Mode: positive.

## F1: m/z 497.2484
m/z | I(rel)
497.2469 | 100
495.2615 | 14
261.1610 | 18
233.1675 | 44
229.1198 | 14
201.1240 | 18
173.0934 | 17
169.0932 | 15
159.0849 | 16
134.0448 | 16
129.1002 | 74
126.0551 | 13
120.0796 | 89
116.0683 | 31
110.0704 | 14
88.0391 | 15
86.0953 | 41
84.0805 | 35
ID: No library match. No confident formula. By mass alone: 126.0551 C6H8NO2+, 120.0796 C8H10N+, 110.0704 C5H8N3+, 88.0391 C3H6NO2+, 86.0953 C5H12N+, 84.0805 C5H10N+. Often a marker: 120.0796 (phenylalanine immonium), 110.0704 (histidine immonium), 86.0953 (leucine or isoleucine immonium); isomers are possible. Elutes at 122 s.

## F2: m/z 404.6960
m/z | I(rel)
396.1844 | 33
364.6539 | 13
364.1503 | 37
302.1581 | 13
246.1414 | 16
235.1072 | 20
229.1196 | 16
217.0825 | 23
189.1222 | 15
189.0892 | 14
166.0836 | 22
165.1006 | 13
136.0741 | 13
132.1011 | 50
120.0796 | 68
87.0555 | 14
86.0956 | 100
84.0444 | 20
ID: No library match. No confident formula. By mass alone: 120.0796 C8H10N+, 87.0555 C3H7N2O+, 86.0956 C5H12N+, 84.0444 C4H6NO+. Often a marker: 120.0796 (phenylalanine immonium), 86.0956 (leucine or isoleucine immonium), 84.0444 (glutamate or glutamine fragment); isomers are possible. Elutes at 123 s.

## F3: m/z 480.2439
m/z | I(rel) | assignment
480.2458 | 21 | C22H34N5O7+ precursor
478.2548 | 16 | 
475.2750 | 17 | 
453.4690 | 15 | 
358.6908 | 20 | 
315.1638 | 59 | C13H23N4O5+
279.1703 | 14 | C15H23N2O3+
226.1530 | 14 | C11H20N3O2+
213.0895 | 19 | C14H13O2+
202.0838 | 25 | C10H10N4O+•
181.0969 | 13 | C9H13N2O2+
161.0916 | 13 | C6H13N2O3+
143.1186 | 17 | 
134.0460 | 14 | C5H4N5+
129.1002 | 25 | 
120.0788 | 40 | 
86.0952 | 100 | C5H12N+
84.0804 | 17 | C5H10N+
ID: Best ion formula, uncertain: C22H34N5O7+. Estimated probability 0.55. Elutes at 126 s.

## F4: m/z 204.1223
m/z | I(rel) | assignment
204.1225 | 42 | C9H18NO4+ precursor
188.0701 | 18 | 
187.1096 | 4 | 
186.1086 | 11 | 
180.0149 | 5 | 
179.1419 | 3 | 
170.0588 | 3 | 
159.1167 | 10 | 
158.1159 | 100 | C8H16NO2+ loss of CH2O2
139.0825 | 4 | 
132.0987 | 5 | 
111.0441 | 3 | 
86.0969 | 19 | C5H12N+
ID: Composition C9H18NO4+; not identified further. This scan alone may not settle the call. Estimated probability 0.98. Elutes at 126 s.

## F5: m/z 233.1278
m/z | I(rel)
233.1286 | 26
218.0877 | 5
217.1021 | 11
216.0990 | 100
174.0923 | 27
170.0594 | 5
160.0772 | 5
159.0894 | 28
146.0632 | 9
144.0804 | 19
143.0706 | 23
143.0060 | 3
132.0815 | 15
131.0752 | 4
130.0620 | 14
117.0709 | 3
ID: Composition C13H17N2O2+; not identified further. This scan alone may not settle the call. Elutes at 129 s.

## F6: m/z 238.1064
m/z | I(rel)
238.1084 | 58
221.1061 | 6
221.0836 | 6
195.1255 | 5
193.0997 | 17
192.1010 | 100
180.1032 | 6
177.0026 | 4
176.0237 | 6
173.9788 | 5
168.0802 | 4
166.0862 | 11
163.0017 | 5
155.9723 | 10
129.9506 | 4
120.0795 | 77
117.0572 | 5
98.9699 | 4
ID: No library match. Formula candidates: C12H16NO4+ (score 0.92, explains 46%). Top candidate: [M+H]+ of C12H15NO4. Under C12H16NO4+: main product ions: 192.1010 C11H14NO2+, 166.0862 C9H12NO2+, 120.0795 C8H10N+. Mass differences fit CH2O2 to 192.1010. Elutes at 132 s.

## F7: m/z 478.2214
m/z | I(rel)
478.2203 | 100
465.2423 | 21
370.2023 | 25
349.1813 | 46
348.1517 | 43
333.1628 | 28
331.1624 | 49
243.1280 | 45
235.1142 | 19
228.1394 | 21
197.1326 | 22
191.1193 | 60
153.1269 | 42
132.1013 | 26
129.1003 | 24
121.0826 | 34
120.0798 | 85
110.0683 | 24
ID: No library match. No confident formula. By mass alone: 153.1269 C10H17O+, 120.0798 C8H10N+. Often a marker: 120.0798 (phenylalanine immonium); isomers are possible. Elutes at 132 s.

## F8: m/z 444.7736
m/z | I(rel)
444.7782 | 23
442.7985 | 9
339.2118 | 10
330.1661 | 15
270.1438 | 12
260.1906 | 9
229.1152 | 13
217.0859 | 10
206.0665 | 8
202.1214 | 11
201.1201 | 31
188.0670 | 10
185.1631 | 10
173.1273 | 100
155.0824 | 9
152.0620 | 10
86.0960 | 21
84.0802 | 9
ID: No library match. No confident formula. By mass alone: 86.0960 C5H12N+, 84.0802 C5H10N+. Often a marker: 86.0960 (leucine or isoleucine immonium); isomers are possible. Elutes at 133 s.

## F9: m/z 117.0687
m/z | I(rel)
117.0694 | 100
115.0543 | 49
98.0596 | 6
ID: Composition C9H9+; not identified further. This scan alone may not settle the call. Elutes at 134 s.

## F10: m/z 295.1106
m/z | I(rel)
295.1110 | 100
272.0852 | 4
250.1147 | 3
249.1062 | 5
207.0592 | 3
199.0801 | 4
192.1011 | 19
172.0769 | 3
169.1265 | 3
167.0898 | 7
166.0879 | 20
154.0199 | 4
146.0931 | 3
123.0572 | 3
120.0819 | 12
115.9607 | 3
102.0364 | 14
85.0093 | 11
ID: Composition C14H19N2O3S+; not identified further. This scan alone may not settle the call. Elutes at 140 s.

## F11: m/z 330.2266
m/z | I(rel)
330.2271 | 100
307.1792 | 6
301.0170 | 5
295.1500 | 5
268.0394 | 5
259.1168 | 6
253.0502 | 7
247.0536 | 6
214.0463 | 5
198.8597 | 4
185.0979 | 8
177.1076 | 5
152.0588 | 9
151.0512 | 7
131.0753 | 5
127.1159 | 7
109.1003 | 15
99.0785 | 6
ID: Best ion formula, uncertain: C17H32NO5+. Elutes at 143 s.

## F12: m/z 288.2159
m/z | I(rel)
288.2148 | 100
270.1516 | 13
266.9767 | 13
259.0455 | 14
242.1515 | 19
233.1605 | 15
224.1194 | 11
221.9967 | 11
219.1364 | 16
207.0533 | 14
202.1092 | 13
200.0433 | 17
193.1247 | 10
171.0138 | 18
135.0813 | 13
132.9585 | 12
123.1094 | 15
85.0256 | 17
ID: Best ion formula, uncertain: C15H30NO4+. Elutes at 153 s.

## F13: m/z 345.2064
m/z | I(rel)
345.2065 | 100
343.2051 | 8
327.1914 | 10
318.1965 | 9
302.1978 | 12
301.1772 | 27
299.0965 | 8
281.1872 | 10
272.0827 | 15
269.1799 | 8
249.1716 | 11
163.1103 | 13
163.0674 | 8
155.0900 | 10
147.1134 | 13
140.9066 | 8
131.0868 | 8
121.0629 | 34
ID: Best ion formula, uncertain: C21H29O4+. This scan alone may not settle the call. Elutes at 163 s.

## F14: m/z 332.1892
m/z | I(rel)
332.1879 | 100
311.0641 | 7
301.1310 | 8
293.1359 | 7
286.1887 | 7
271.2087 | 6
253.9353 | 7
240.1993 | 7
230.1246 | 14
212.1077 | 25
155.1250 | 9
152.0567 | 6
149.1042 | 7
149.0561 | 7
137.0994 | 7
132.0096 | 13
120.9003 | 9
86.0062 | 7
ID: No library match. No confident formula. Elutes at 171 s.

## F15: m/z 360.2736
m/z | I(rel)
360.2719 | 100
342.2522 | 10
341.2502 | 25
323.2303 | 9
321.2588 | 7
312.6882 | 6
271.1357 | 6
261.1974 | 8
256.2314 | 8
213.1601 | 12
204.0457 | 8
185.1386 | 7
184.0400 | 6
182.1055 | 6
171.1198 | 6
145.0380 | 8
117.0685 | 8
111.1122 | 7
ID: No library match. No confident formula. By mass alone: 117.0685 C9H9+. Elutes at 171 s.

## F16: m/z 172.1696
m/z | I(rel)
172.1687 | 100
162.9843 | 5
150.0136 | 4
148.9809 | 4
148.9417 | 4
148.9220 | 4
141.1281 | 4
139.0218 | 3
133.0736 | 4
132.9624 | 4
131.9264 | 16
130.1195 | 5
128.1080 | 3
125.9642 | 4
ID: Best ion formula, uncertain: C10H22NO+. This scan alone may not settle the call. Elutes at 180 s.

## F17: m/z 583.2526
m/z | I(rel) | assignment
583.2560 | 100 | C33H35N4O6+ precursor
566.3172 | 7 | 
466.2303 | 6 | 
451.1820 | 5 | C25H27N2O6+
449.2042 | 11 | C26H29N2O5+
441.9310 | 5 | 
420.1473 | 7 | C30H18N3+
411.4860 | 5 | 
366.4439 | 7 | 
310.1285 | 8 | C15H20NO6+
298.1205 | 10 | C21H16NO+
297.1213 | 49 | C17H17N2O3+
289.1202 | 6 | C20H17O2+
269.1279 | 10 | C16H17N2O2+
210.0928 | 6 | 
209.0557 | 6 | C9H9N2O4+
196.8773 | 7 | 
184.0693 | 11 | 
ID: Best ion formula, uncertain: C33H35N4O6+. Estimated probability 0.56. Elutes at 187 s.

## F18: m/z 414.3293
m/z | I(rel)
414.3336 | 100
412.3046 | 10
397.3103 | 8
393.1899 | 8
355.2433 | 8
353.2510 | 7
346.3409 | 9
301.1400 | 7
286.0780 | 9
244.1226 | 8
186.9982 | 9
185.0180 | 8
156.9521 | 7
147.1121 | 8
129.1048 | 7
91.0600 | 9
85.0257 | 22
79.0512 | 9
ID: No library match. No confident formula. By mass alone: 147.1121 C6H15N2O2+. Elutes at 193 s.

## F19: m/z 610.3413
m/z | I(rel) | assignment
610.3417 | 100 | C27H49N5NaO9+ precursor
592.3257 | 7 | C27H47N5NaO8+ loss of H2O
563.3093 | 7 | 
528.2647 | 6 | 
523.3083 | 10 | 
511.2779 | 8 | 
478.3004 | 14 | 
477.3067 | 9 | C25H41N4O5+
370.8249 | 7 | 
366.9816 | 8 | 
313.3272 | 9 | 
304.1470 | 6 | C10H23N3NaO6+
228.1355 | 6 | C13H19NNaO+
214.0471 | 8 | C10H9NNaO3+
179.0888 | 8 | C6H12N4NaO+
173.0657 | 6 | C5H9N4O3+
149.0658 | 7 | 
112.0420 | 6 | 
ID: Ion C27H49N5NaO9+, likely [M+Na]+ of C27H49N5O9; structure open. Another ion of the same compound would help confirm this. Estimated probability 0.74. Elutes at 204 s.

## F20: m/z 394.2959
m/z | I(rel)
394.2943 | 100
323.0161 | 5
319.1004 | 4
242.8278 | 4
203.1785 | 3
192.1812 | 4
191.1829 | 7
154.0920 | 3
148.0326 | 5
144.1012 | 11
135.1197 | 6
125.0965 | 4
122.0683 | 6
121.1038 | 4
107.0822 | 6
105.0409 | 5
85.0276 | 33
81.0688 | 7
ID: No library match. Formula candidates: C23H40NO4+ (score 0.12, explains 33%). By mass alone: 85.0276 C4H5O2+, 81.0688 C6H9+. Elutes at 212 s.

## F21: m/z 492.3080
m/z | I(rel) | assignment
492.3074 | 100 | C24H47NO7P+ precursor
490.2880 | 15 | 
474.2971 | 5 | C24H45NO6P+ loss of H2O
431.2231 | 6 | 
258.1069 | 2 | 
185.0764 | 4 | 
184.0724 | 76 | C5H15NO4P+
124.9986 | 7 | C2H6O4P+
104.1065 | 35 | C5H14NO+
86.0953 | 5 | C5H12N+
ID: Tentatively the lipid LPC 16:2 (C24H46NO7P, [M+H]+). Estimated probability 0.64. Elutes at 217 s.

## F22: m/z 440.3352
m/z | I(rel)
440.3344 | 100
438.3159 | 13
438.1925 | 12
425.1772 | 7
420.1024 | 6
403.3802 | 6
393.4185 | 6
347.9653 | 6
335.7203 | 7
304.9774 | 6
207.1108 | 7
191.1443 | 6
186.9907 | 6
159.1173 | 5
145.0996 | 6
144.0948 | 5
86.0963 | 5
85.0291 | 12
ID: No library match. No confident formula. By mass alone: 145.0996 C11H13+, 86.0963 C5H12N+. Often a marker: 86.0963 (leucine or isoleucine immonium); isomers are possible. Elutes at 219 s.

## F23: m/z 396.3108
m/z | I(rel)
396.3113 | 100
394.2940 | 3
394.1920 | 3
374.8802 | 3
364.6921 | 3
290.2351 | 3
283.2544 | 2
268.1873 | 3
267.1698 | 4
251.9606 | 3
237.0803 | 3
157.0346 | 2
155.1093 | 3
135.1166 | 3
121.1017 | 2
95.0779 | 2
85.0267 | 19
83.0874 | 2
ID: Best ion formula, uncertain: C23H42NO4+. This scan alone may not settle the call. Elutes at 223 s.

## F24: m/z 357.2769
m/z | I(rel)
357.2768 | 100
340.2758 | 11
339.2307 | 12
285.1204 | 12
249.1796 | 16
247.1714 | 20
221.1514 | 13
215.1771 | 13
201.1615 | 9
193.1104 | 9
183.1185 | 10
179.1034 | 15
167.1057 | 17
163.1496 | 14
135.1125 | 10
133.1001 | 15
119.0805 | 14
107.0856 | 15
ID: Best ion formula, uncertain: C24H37O2+. Elutes at 224 s.

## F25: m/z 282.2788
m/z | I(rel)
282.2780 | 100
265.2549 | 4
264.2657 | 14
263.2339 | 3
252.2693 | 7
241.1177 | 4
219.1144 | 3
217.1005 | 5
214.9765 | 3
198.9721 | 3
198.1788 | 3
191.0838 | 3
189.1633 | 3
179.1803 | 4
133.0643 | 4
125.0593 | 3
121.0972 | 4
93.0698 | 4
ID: Best ion formula, uncertain: C18H36NO+. This scan alone may not settle the call. Elutes at 226 s.

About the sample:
Species: Mus musculus
Acquired on: maXis
Health: autism spectrum disorder model
Project: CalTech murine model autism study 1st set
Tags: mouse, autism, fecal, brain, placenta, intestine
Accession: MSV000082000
